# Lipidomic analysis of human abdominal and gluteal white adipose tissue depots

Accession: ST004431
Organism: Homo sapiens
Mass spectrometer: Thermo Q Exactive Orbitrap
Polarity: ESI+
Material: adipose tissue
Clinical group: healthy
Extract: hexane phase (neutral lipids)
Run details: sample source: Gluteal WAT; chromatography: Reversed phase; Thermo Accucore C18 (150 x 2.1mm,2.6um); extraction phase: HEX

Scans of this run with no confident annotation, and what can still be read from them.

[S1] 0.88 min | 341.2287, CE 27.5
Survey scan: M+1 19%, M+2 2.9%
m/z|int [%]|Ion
57.071|13|C4H9+
58.066|6|C3H8N+
66.063|21|
66.065|6|
67.055|6|C5H7+
69.071|8|C5H9+
71.086|7|C5H11+
80.949|41|
81.071|14|C6H9+
83.086|7|C6H11+
87.045|9|C4H7O2+
89.060|15|C4H9O2+
90.977|15|
95.086|19|C7H11+
96.965|10|
97.102|8|C7H13+
103.040|6|C4H7O3+
114.055|34|C5H8NO2+
117.055|4|C5H9O3+
121.102|4|
123.117|9|
128.071|8|C6H10NO2+
131.071|9|C6H11O3+
132.066|63|C5H10NO3+
133.086|9|C6H13O3+
142.087|9|C7H12NO2+ (C7H21NO5 lost)
160.097|100|C7H14NO3+ (C7H19NO4 lost)
164.921|5|
172.061|16|C7H10NO4+ (C7H23NO3 lost)
175.132|11|
178.108|25|C7H16NO4+ (C7H17NO3 lost)
218.103|60|
232.118|8|
246.134|20|
249.185|5|
264.145|5|C11H22NO6+ (C3H11NO lost)
Call: Best ion formula, uncertain: C14H33N2O7+. This ion alone may not settle the call. Estimated probability 0.63.

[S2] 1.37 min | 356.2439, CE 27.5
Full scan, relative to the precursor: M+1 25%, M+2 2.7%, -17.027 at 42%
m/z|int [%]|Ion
57.071|36|C4H9+
58.056|6|
59.050|5|C3H7O+
73.029|6|C3H5O2+
80.949|30|
81.071|7|C6H9+
82.946|23|
89.060|9|
90.977|15|
95.086|17|C7H11+
96.090|8|
96.963|18|
96.966|12|
107.005|5|
107.086|11|C8H11+
109.102|8|C8H13+
139.076|6|C8H11O2+
149.096|18|C10H13O+
164.921|7|
165.092|9|C10H13O2+ (C9H21NO3 lost)
185.951|5|
191.107|15|C12H15O2+ (C7H19NO3 lost)
201.165|10|
219.102|9|
220.935|8|
229.159|44|C16H21O+ (C3H13NO4 lost)
237.149|13|C14H21O3+ (C5H13NO2 lost)
247.170|50|C16H23O2+ (C3H11NO3 lost)
257.154|24|C17H21O2+ (C2H13NO3 lost)
275.164|100|
293.175|27|
293.212|99|C18H29O3+ (CH5NO2 lost)
311.186|14|
353.233|12|
Call: Ion C19H34NO5+, likely [M+NH4]+ of C19H30O5; structure open. Estimated probability 0.93.

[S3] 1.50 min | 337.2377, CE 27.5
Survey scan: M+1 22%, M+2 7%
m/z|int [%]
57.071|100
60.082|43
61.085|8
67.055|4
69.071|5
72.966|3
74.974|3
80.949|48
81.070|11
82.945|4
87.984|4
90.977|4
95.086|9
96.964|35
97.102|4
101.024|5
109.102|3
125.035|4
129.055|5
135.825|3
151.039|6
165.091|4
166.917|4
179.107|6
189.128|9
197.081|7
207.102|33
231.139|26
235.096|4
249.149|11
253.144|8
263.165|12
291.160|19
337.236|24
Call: Best ion formula, uncertain: C20H33O4+. This spectrum alone may not be enough to confirm it.

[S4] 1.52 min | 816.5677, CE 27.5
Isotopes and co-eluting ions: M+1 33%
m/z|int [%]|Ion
69.071|6|C5H9+
83.086|15|C6H11+
87.045|5|C4H7O2+
89.060|63|C4H9O2+
93.071|10|C7H9+
95.086|6|C7H11+
96.964|16|
107.071|3|
107.086|22|C8H11+
109.102|7|C8H13+
121.102|24|
131.071|3|
133.086|72|C6H13O3+
135.117|100|
149.118|10|
149.133|9|
177.113|18|C8H17O4+
191.180|22|C14H23+
195.123|3|
230.277|3|
233.056|3|
274.834|3|
277.930|3|
283.176|5|C12H27O7+
305.867|3|
319.291|3|
362.077|3|
369.683|3|
371.232|4|
434.445|3|
500.358|3|
534.888|3|
569.230|3|
623.969|3|
641.206|3|
690.200|3|
Call: Best ion formula, uncertain: C40H82NO15+. This spectrum alone may not be enough to confirm it. Estimated probability 0.78.
Chance of each structure for C40H78O15 [M+NH4]+: CCCCCCCC(=O)OCCOCCOCCOCCOCCOCCOCCOCCOCCOCCOCCOCCOC(=O)CCCCCCC (0.31) | CCCCCCCCCC(=O)OCCOCCOCCOCCOCCOCCOCCOCCOCCOCCOCCOCCOC(=O)CCCCC (0.08) | CCCCC(CC)C(=O)OCCOCCOCCOCCOCCOCCOCCOCCOCCOCCOCCOCCOC(=O)C(CC)CCCC (0.08) | CCCCCCCC(=O)OCCOCCOCCOCCOCCOCCOCCOCCOCCOCCOCCOCCOC(=O)C(CC)CCCC (0.06) | none of these (0.47)

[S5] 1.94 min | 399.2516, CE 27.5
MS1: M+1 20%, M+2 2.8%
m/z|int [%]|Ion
53.003|5|C3HO+
55.055|21|C4H7+
57.071|95|C4H9+
59.050|11|C3H7O+
61.066|4|C3H9O+
63.045|3|
69.071|19|C5H9+
71.086|3|
80.949|16|
83.086|52|C6H11+
87.081|24|C5H11O+
89.060|2|
96.964|5|
98.985|12|H4O4P+
101.097|88|C6H13O+
105.092|3|
119.107|16|C6H15O2+
121.123|3|
125.000|6|C2H6O4P+
142.123|4|
143.011|27|C2H8O5P+
159.042|4|
199.073|100|C6H16O5P+
203.068|2|
225.089|3|
243.100|3|
259.131|7|C9H24O6P+ (C9H16O lost)
296.295|12|
299.162|11|
360.892|4|
Call: Likely Tri(butoxyethyl)phosphate, CCCCOCCOP(=O)(OCCOCCCC)OCCOCCCC (C18H39O7P, [M+H]+). Likely class: Organic phosphoric acids and derivatives. Estimated probability 0.84.
Chance of each structure for C18H39O7P [M+H]+: Tri(butoxyethyl)phosphate, CCCCOCCOP(=O)(OCCOCCCC)OCCOCCCC (0.84) | none of these (0.16)

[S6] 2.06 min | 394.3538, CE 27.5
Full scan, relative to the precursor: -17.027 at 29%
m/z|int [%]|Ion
57.071|20|C4H9+
60.043|6|
64.898|6|
65.947|65|
71.086|20|C5H11+
80.949|30|
85.102|24|C6H13+
89.060|100|
96.963|28|
96.966|8|
106.960|7|
107.071|10|C4H11O3+
133.086|81|
139.045|7|
149.118|16|
151.097|9|C6H15O4+
164.921|18|
177.112|12|
195.123|83|C8H19O5+ (C13H29N lost)
222.834|8|
224.876|11|
227.200|11|
299.919|9|
Call: Tentatively 2-[2-[2-(2-tridecoxyethoxy)ethoxy]ethoxy]ethanol, CCCCCCCCCCCCCOCCOCCOCCOCCO or a related isomer (C21H44O5, [M+NH4]+). Likely class: Organooxygen compounds. Estimated probability 0.50.
Chance of each structure for C21H44O5 [M+NH4]+: 2-[2-[2-(2-tridecoxyethoxy)ethoxy]ethoxy]ethanol, CCCCCCCCCCCCCOCCOCCOCCOCCO (0.17) | CCCCCCCCCCCC(C)OCCOCCOCCOCCO (in silico) (0.04) | none of these (0.79)

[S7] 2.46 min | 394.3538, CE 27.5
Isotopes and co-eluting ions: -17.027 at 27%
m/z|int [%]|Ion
55.036|4|
57.071|17|C4H9+
69.071|6|C5H9+
71.086|18|C5H11+
80.949|22|
85.102|15|C6H13+
85.918|5|
87.045|9|C4H7O2+
89.060|100|
96.963|17|
99.117|7|C7H15+
107.071|17|C4H11O3+
133.086|62|
144.905|5|
149.060|6|
149.118|11|
149.945|5|
151.097|17|C6H15O4+
164.921|16|
185.184|6|
194.839|5|
195.123|69|C8H19O5+ (C13H29N lost)
208.930|5|
213.112|6|
224.877|7|
227.201|32|
276.269|6|
337.280|5|
361.027|5|
377.327|6|C21H45O5+ (NH3 lost)
Call: Tentatively 2-[2-[2-(2-tridecoxyethoxy)ethoxy]ethoxy]ethanol, CCCCCCCCCCCCCOCCOCCOCCOCCO or a related isomer (C21H44O5, [M+NH4]+). Likely class: Organooxygen compounds. Estimated probability 0.51.
Chance of each structure for C21H44O5 [M+NH4]+: 2-[2-[2-(2-tridecoxyethoxy)ethoxy]ethoxy]ethanol, CCCCCCCCCCCCCOCCOCCOCCOCCO (0.51) | none of these (0.49)

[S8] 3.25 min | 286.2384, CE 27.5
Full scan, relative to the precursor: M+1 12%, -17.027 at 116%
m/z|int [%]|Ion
57.071|20|C4H9+
58.066|13|C3H8N+
67.055|14|C5H7+
69.071|13|C5H9+
71.086|14|C5H11+
79.055|12|C6H7+
80.949|25|
81.071|19|C6H9+
82.946|7|
83.086|8|C6H11+
85.102|9|C6H13+
93.071|8|C7H9+ (C9H23NO3 lost)
95.086|20|C7H11+ (C9H21NO3 lost)
96.963|14|
96.966|11|
97.065|8|C6H9O+ (C10H23NO2 lost)
107.086|9|C8H11+ (C8H21NO3 lost)
107.967|9|
109.102|11|C8H13+ (C8H19NO3 lost)
121.102|19|
123.117|9|
127.112|7|C8H15O+ (C8H17NO2 lost)
135.081|12|C9H11O+ (C7H21NO2 lost)
135.117|11|
141.128|14|C9H17O+ (C7H15NO2 lost)
150.014|10|
155.143|15|C10H19O+ (C6H13NO2 lost)
164.921|9|
191.180|9|C14H23+ (C2H9NO3 lost)
205.196|12|C15H25+ (CH7NO3 lost)
215.180|14|C16H23+ (H9NO3 lost)
223.206|17|C15H27O+ (CH5NO2 lost)
226.181|18|C13H24NO2+ (C3H8O lost)
233.190|21|C16H25O+ (2 H2O + NH3 lost)
251.201|100|C16H27O2+ (H2O + NH3 lost)
269.211|36|
Call: Best ion formula, uncertain: C16H32NO3+. Estimated probability 0.86.

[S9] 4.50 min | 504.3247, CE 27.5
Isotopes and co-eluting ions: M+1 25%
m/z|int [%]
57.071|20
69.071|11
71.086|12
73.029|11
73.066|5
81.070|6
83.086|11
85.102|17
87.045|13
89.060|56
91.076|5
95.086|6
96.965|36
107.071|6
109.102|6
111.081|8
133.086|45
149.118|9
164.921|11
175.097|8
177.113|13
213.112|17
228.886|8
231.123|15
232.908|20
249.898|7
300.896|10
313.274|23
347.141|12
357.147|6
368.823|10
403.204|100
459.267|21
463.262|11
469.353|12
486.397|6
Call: Mass differences fit C2H7N to 459.267. Low-mass fragments fit 133.086 C6H13O3+, 111.081 C7H11O+, 109.102 C8H13+, 107.071 C4H11O3+, 95.086 C7H11+, 91.076 C4H11O2+, 89.060 C4H9O2+, 87.045 C4H7O2+, 85.102 C6H13+, 83.086 C6H11+, 81.070 C6H9+, 73.066 C4H9O+, 73.029 C3H5O2+, 69.071 C5H9+, 57.071 C4H9+. Often a marker: 133.086 (polyethylene glycol unit), 89.060 (polyethylene glycol unit); isomers are possible.

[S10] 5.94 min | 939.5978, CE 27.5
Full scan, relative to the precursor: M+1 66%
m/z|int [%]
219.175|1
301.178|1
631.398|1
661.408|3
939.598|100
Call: Ion C56H84NaO10+, likely [M+Na]+ of C56H84O10; structure open.

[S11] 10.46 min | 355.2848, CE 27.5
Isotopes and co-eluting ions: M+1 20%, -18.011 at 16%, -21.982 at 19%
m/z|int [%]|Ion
57.071|100|C4H9+
59.050|6|C3H7O+
67.055|15|C5H7+
69.071|16|C5H9+
71.086|48|C5H11+
73.048|9|
81.071|44|C6H9+
82.946|29|
83.086|20|C6H11+
85.102|26|C6H13+
90.977|31|
91.058|41|
95.086|55|C7H11+
96.965|14|
97.102|16|C7H13+
103.076|18|C5H11O2+
104.079|7|
107.086|7|C8H11+
109.102|29|C8H13+
121.101|8|
123.117|11|
127.112|29|C8H15O+
133.105|10|
137.133|11|C10H17+
145.122|15|C8H17O2+
147.117|6|C11H15+
155.143|18|C10H19O+
158.964|9|
161.133|7|C12H17+ (C9H22O4 lost)
164.921|6|
173.154|8|C10H21O2+ (C11H18O2 lost)
245.227|8|C18H29+ (C3H10O4 lost)
263.237|7|C18H31O+ (C3H8O3 lost)
285.010|16|
345.068|6|
355.284|35|C21H39O4+ (precursor)
Call: The ion is C21H39O4+. Estimated probability 0.98.

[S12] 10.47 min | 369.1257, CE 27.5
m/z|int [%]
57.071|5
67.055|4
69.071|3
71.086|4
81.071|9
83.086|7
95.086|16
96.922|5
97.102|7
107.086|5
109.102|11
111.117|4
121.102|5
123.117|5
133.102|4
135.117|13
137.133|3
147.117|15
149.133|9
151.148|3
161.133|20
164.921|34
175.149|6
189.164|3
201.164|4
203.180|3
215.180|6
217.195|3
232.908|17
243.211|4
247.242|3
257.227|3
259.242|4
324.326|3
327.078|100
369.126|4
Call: Best ion formula, uncertain: C21H22O4P+. The spectrum may be mixed.

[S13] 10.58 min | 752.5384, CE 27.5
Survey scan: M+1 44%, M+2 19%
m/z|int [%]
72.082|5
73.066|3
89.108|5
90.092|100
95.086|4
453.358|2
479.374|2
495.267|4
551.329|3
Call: Low-mass fragments fit 90.092 C4H12NO+, 89.108 C4H13N2+, 72.082 C4H10N+.

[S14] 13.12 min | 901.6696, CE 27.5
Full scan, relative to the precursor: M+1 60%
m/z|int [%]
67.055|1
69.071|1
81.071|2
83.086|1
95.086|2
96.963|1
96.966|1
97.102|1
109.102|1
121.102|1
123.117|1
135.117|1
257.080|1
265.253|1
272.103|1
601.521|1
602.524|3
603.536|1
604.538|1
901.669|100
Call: Low-mass fragments fit 109.102 C8H13+, 97.102 C7H13+, 95.086 C7H11+, 83.086 C6H11+, 81.071 C6H9+, 67.055 C5H7+.

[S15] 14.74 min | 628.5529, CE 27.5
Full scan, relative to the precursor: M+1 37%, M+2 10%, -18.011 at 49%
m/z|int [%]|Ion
57.071|27|C4H9+
67.055|12|C5H7+
69.071|17|C5H9+
71.086|22|C5H11+
81.071|26|C6H9+
83.086|21|C6H11+
85.102|16|C6H13+
87.045|6|C4H7O2+
89.060|28|
95.086|36|C7H11+
96.965|31|
97.102|19|C7H13+
109.102|33|C8H13+
121.102|13|
123.117|15|
133.086|27|
137.133|10|C10H17+
147.117|6|C11H15+
149.118|6|
155.143|6|C10H19O+
177.112|6|
229.144|6|C12H21O4+
239.238|7|C16H31O+
245.227|12|C18H29+
263.237|8|C18H31O+
288.922|17|
313.274|100|
337.275|16|C21H37O3+
355.212|6|
355.285|22|C21H39O4+
357.148|16|
439.379|9|
451.379|6|
467.375|12|
575.504|17|
593.513|8|
Call: The ion is C37H74NO6+. Likely class: Glycerolipids. Estimated probability 0.95.

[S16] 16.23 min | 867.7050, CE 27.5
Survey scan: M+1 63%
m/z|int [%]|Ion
67.055|1|
67.941|1|
69.071|1|C5H9+
71.086|2|C5H11+
81.071|2|C6H9+
83.086|2|C6H11+
95.086|3|C7H11+
97.102|1|
99.081|1|
109.102|2|C8H13+
121.102|1|
123.117|1|
135.117|1|
265.178|1|
279.232|1|
293.209|5|C16H30NaO3+
319.225|35|C18H32NaO3+
321.241|3|C18H34NaO3+
359.256|1|
549.489|3|
571.471|1|
575.503|1|
585.450|10|C35H62NaO5+
587.466|2|C35H64NaO5+
589.483|1|
611.466|18|C37H64NaO5+
613.481|12|C37H66NaO5+
639.497|8|C39H68NaO5+
867.707|100|C53H96NaO7+ (precursor)
Call: Best ion formula, uncertain: C53H96NaO7+.
